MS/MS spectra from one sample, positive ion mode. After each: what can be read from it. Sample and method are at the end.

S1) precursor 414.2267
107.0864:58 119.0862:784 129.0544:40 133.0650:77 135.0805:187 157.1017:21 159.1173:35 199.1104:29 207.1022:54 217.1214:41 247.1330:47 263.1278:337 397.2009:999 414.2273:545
Ion C24H32NO5+, likely [M+NH4]+ of C24H28O5; structure open. tR 0.9 min.
Peak formulas, by exact mass: 107.0864 C8H11+; 119.0862 C9H11+; 129.0544 C6H9O3+; 133.0650 C9H9O+; 135.0805 C9H11O+; 207.1022 C12H15O3+; 217.1214 C14H17O2+; 247.1330 C15H19O3+; 263.1278 C15H19O4+; 397.2009 C24H29O5+; 414.2273 C24H32NO5+ precursor

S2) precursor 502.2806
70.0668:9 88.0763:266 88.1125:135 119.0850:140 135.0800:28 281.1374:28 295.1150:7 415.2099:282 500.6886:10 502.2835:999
By mass alone: 119.0850 C9H11+, 88.1125 C5H14N+, 88.0763 C4H10NO+. Tentative formulas, best first: C28H40NO7+, score 0.40. tR 0.5 min.

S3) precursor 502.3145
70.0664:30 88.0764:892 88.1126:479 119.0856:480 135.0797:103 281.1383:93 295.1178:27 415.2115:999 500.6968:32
Tentative formulas, best first: C29H44NO6+, score 0.65. Under C29H44NO6+: main product ions: 415.2115 C24H31O6+, 281.1383 C15H21O5+, 135.0797 C9H11O+, 119.0856 C9H11+. tR 0.7 min.

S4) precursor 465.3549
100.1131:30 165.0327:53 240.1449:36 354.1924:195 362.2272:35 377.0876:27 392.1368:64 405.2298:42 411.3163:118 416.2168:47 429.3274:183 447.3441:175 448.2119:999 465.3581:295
Best ion formula, uncertain: C28H49O5+. A better scan would help confirm this. tR 0.8 min.

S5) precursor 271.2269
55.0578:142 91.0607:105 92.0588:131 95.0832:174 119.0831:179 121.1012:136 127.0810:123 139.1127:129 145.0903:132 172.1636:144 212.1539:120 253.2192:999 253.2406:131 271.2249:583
Composition C16H31O3+; not identified further. A better scan would help confirm this. tR 0.7 min.

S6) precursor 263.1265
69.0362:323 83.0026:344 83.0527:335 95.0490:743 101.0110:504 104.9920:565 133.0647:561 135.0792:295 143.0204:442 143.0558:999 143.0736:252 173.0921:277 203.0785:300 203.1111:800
Not annotated. tR 1.0 min.

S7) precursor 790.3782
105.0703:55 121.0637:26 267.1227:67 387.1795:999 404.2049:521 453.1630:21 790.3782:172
Best ion formula, uncertain: C44H56NO12+. Another ion of the same compound would help confirm this. tR 0.5 min.
Peak formulas, by exact mass: 105.0703 C8H9+; 267.1227 C14H19O5+; 387.1795 C22H27O6+; 404.2049 C22H30NO6+; 790.3782 C44H56NO12+ precursor

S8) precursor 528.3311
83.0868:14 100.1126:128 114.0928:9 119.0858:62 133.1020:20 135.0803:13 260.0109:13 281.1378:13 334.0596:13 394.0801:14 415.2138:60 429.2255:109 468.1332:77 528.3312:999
By mass alone: 133.1020 C10H13+, 119.0858 C9H11+, 100.1126 C6H14N+. tR 0.8 min.

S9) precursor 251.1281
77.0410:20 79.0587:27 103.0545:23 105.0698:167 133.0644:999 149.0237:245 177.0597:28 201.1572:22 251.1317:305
Ion C14H19O4+, likely [M+H]+ of C14H18O4; structure open. Likely class: Benzene and substituted derivatives. tR 0.9 min.
Peak formulas, by exact mass: 105.0698 C8H9+; 133.0644 C9H9O+; 149.0237 C8H5O3+

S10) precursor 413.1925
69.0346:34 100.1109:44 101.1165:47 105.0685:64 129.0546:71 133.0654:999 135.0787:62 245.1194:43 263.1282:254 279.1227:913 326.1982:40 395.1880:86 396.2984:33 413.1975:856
Ion C24H29O6+, likely [M+H]+ of C24H28O6; structure open. tR 0.8 min.
Peak formulas, by exact mass: 129.0546 C6H9O3+; 133.0654 C9H9O+; 263.1282 C15H19O4+; 279.1227 C15H19O5+; 395.1880 C24H27O5+; 413.1975 C24H29O6+ precursor

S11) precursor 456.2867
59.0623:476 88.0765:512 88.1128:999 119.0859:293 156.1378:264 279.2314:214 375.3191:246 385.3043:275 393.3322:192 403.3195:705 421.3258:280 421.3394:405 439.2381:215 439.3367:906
By mass alone: 119.0859 C9H11+, 88.1128 C5H14N+, 88.0765 C4H10NO+. tR 0.9 min.

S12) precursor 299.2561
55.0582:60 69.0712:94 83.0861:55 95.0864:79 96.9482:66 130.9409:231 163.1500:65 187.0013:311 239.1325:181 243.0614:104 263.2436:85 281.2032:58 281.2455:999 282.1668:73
Composition C18H35O3+; not identified further. A better scan would help confirm this. tR 0.9 min.

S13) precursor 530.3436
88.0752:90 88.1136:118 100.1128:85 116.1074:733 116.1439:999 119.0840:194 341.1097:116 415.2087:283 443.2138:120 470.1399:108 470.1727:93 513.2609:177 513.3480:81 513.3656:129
By mass alone: 116.1439 C7H18N+, 100.1128 C6H14N+, 88.0752 C4H10NO+. tR 0.7 min.

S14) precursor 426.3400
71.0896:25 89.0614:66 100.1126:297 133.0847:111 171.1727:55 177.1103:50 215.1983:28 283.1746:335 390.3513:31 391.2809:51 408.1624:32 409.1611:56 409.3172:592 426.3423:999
Best ion formula, uncertain: C21H48NO7+. Likely class: Organooxygen compounds. A better scan would help confirm this. tR 0.9 min.
Peak formulas, by exact mass: 283.1746 C12H27O7+; 409.3172 C21H45O7+; 426.3423 C21H48NO7+ precursor

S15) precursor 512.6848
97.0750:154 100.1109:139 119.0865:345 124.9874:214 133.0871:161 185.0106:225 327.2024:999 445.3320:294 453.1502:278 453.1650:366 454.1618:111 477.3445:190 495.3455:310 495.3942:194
By mass alone: 119.0865 C9H11+. tR 0.6 min.

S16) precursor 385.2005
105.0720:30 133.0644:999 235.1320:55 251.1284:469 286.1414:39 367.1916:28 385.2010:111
Ion C23H29O5+, likely [M+H]+ of C23H28O5; structure open. tR 1.0 min.
Peak formulas, by exact mass: 133.0644 C9H9O+; 235.1320 C14H19O3+; 251.1284 C14H19O4+; 385.2010 C23H29O5+ precursor

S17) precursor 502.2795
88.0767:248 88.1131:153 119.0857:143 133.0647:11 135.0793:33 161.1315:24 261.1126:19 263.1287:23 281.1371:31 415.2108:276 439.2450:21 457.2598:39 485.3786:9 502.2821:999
Mass differences fit CH3NO to 457.2598. Tentative formulas, best first: C28H40NO7+, score 0.51. Under C28H40NO7+: assigned ions: 457.2598 C27H37O6+, 439.2450 C27H35O5+, 415.2108 C24H31O6+, 281.1371 C15H21O5+, 263.1287 C15H19O4+, 261.1126 C15H17O4+, 161.1315 C12H17+, 135.0793 C9H11O+, 119.0857 C9H11+. tR 0.9 min.

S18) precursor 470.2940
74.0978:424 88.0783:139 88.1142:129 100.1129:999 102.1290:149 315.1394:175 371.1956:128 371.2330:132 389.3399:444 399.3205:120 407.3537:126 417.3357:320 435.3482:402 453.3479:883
By mass alone: 100.1129 C6H14N+. tR 1.0 min.

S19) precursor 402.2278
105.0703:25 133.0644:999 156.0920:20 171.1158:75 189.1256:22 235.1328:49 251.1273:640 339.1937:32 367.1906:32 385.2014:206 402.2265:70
Best ion formula, uncertain: C23H32NO5+. tR 0.9 min.
Peak formulas, by exact mass: 133.0644 C9H9O+; 171.1158 C13H15+; 235.1328 C14H19O3+; 251.1273 C14H19O4+; 385.2014 C23H29O5+; 402.2265 C23H32NO5+ precursor

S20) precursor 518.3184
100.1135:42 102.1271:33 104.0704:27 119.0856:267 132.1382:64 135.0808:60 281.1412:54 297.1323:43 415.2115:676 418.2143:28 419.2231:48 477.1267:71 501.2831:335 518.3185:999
By mass alone: 132.1382 C7H18NO+, 119.0856 C9H11+. tR 0.8 min.

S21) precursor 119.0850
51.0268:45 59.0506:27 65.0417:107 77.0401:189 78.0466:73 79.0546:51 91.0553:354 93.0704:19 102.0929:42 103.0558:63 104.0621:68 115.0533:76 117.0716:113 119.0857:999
Best ion formula, uncertain: C9H11+. May be an in-source fragment. tR 0.7 min.

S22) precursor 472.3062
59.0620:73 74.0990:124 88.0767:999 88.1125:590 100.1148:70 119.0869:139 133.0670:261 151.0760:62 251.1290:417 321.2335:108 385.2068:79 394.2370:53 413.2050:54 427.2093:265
By mass alone: 88.1125 C5H14N+, 88.0767 C4H10NO+. tR 0.9 min.

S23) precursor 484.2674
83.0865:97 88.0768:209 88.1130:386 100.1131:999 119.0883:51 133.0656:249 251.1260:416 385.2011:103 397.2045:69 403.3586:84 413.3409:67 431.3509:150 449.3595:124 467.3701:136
By mass alone: 100.1131 C6H14N+, 88.1130 C5H14N+, 88.0768 C4H10NO+, 83.0865 C6H11+. tR 0.9 min.

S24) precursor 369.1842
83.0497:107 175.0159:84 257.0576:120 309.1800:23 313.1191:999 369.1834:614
By mass alone: 83.0497 C5H7O+. Tentative formulas, best first: C19H30O5P+, score 0.09. tR 0.8 min.

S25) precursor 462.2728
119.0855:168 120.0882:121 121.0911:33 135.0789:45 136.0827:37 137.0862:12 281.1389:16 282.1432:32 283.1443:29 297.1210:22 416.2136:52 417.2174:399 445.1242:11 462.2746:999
Mass differences fit C2H7N to 417.2174. By mass alone: 119.0855 C9H11+. tR 0.6 min.

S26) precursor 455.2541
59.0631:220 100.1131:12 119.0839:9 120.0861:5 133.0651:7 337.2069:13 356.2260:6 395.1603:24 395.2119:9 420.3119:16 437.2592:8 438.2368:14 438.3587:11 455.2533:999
Best ion formula, uncertain: C26H35N2O5+. Another ion of the same compound would help confirm this. tR 1.0 min.

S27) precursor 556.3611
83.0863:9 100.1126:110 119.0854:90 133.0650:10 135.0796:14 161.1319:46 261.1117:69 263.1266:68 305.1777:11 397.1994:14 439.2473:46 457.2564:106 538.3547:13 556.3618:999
Mass differences fit H2O to 538.3547. Tentative formulas, best first: C33H50NO6+, score 0.50. Under C33H50NO6+: assigned ions: 538.3547 C33H48NO5+, 457.2564 C27H37O6+, 439.2473 C27H35O5+, 397.1994 C24H29O5+, 263.1266 C15H19O4+, 261.1117 C15H17O4+, 161.1319 C12H17+, 135.0796 C9H11O+, 133.0650 C9H9O+, 119.0854 C9H11+, 100.1126 C6H14N+, 83.0863 C6H11+. tR 0.9 min.

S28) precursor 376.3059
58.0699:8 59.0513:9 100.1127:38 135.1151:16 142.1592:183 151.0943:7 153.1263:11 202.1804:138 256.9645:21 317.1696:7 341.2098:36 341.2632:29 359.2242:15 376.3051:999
Tentative formulas, best first: C20H42NO5+, score 0.54. Under C20H42NO5+: peaks explained: 202.1804 C11H24NO2+, 153.1263 C10H17O+. tR 0.8 min.

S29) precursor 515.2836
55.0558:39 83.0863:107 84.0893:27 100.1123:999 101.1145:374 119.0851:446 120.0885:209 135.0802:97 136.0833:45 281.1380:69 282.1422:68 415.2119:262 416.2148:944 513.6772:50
By mass alone: 119.0851 C9H11+, 100.1123 C6H14N+, 83.0863 C6H11+. tR 0.6 min.

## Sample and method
Source: Homo sapiens
Study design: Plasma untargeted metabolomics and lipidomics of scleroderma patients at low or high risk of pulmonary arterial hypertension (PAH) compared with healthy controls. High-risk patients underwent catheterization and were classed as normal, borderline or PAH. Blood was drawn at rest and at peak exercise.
Run details: clinical group: healthy control; method: reversed-phase LC-MS, positive mode, QTOF; treatment: peak exercise; material: plasma
Study: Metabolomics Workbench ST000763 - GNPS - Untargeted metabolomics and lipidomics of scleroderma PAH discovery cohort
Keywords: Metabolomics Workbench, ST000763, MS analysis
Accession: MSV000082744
